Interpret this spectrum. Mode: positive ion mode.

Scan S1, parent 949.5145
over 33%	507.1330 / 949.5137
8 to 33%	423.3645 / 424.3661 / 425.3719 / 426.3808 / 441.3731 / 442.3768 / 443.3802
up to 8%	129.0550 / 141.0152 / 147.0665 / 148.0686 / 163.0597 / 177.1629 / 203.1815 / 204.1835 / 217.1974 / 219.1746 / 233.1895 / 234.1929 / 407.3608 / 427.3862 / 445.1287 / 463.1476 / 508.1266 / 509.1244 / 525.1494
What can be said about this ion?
Ion formula probably C48H78NaO17+. This scan alone may not settle the call. tR 6.0 min.

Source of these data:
Source given for the study: food metagenome
MS platform: maXis
Sample: material: food; extract: ethanol-water; method: C18 reverse phase, positive ESI, maXis Impact HD
Data set: GFOP - Food - Plate1-26;28
MassIVE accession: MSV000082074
